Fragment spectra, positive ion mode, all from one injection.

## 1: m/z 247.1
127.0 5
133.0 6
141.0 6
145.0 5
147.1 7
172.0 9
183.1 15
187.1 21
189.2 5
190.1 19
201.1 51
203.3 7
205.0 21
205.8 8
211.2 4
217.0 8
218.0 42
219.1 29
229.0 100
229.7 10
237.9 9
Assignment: Best ion formula, uncertain: C13H16N3O2+. What was isolated is the M+1 isotope of that ion. tR 982 s. Energy setting: 35.

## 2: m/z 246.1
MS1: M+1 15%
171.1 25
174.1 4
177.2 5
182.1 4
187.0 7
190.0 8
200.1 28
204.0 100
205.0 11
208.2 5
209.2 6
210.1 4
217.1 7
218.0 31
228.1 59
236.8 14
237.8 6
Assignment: Best ion formula, uncertain: C13H16N3O2+. A better scan would help confirm this. tR 978 s. Energy setting: 35.

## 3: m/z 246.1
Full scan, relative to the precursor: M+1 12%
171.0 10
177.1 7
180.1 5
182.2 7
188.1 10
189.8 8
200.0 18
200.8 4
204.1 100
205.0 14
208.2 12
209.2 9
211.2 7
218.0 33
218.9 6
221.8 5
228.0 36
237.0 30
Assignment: Best ion formula, uncertain: C13H16N3O2+. A better scan would help confirm this. tR 991 s. Energy setting: 35.

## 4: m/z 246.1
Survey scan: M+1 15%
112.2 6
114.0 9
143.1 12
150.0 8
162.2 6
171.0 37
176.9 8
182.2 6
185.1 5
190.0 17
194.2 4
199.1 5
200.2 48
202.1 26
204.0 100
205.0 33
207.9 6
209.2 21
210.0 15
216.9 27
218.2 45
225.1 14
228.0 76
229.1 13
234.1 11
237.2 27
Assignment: Best ion formula, uncertain: C13H16N3O2+. A better scan would help confirm this. tR 982 s. Energy setting: 35.

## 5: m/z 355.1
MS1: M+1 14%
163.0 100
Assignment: Composition C16H19O9+; not identified further. A better scan would help confirm this. tR 1060 s. Energy setting: 35.

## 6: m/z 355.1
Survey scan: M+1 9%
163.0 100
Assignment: Composition C16H19O9+; not identified further. A better scan would help confirm this. tR 1067 s. Energy setting: 35.

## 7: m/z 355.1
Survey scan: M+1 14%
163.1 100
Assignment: Composition C16H19O9+; not identified further. A better scan would help confirm this. tR 1054 s. Energy setting: 35.

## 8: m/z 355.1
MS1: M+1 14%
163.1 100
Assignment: Composition C16H19O9+; not identified further. A better scan would help confirm this. tR 1062 s. Energy setting: 35.

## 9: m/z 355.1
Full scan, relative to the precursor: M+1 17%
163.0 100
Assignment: [M+H]+ of C16H18O9; probably Chlorogenic Acid, O=C(C=Cc1ccc(O)c(O)c1)OC1CC(O)(C(=O)O)CC(O)C1O or a near isomer. A better scan would help confirm this. Confidence 0.81. tR 1066 s. Energy setting: 35.
Candidates for C16H18O9 [M+H]+, with the chance of each: Chlorogenic Acid, O=C(C=Cc1ccc(O)c(O)c1)OC1CC(O)(C(=O)O)CC(O)C1O, p=0.43 | Cryptochlorogenic acid, O=C(C=Cc1ccc(O)c(O)c1)OC1C(O)CC(O)(C(=O)O)CC1O, p=0.10 | 1-Caffeoylquinic acid, O=C(C=Cc1ccc(O)c(O)c1)OC1(C(=O)O)CC(O)C(O)C(O)C1, p=0.08 | O=C(C=Cc1ccc(O)c(O)c1)OC1CC(O)C(C(=O)O)C(O)C1O, p=0.03 | O=C(C=Cc1ccc(O)c(O)c1)OC(=O)C1(O)CC(O)C(O)C(O)C1, p=0.03 | not listed, p=0.33

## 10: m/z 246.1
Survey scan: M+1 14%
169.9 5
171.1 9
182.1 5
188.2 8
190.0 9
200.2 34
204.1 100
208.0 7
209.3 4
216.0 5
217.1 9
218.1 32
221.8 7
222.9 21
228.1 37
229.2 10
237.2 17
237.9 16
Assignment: Best ion formula, uncertain: C13H16N3O2+. A better scan would help confirm this. tR 985 s. Energy setting: 35.

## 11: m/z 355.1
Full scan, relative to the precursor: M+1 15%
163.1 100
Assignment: Composition C16H19O9+; not identified further. A better scan would help confirm this. tR 1059 s. Energy setting: 35.

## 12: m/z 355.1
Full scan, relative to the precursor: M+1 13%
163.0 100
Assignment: Composition C16H19O9+; not identified further. A better scan would help confirm this. tR 1065 s. Energy setting: 35.

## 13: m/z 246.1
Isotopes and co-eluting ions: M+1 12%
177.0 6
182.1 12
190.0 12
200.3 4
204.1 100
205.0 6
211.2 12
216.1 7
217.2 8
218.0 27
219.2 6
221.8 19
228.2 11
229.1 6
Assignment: Best ion formula, uncertain: C13H16N3O2+. A better scan would help confirm this. tR 988 s. Energy setting: 35.

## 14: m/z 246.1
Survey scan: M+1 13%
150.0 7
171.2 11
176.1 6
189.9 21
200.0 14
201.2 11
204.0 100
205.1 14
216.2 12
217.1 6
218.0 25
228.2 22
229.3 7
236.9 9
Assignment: Best ion formula, uncertain: C13H16N3O2+. A better scan would help confirm this. tR 983 s. Energy setting: 35.

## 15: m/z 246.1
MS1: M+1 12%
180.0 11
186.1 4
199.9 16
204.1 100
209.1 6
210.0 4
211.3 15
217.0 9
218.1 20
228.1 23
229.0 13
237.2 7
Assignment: Best ion formula, uncertain: C13H16N3O2+. A better scan would help confirm this. tR 986 s. Energy setting: 35.

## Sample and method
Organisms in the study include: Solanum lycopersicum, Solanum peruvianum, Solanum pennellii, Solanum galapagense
Mass spectrometer: LTQ-FT (Thermo Fisher Scientific)
Sample metadata: tissue: fruit; cultivar: Furikoma; organism: Solanum lycopersicum
Data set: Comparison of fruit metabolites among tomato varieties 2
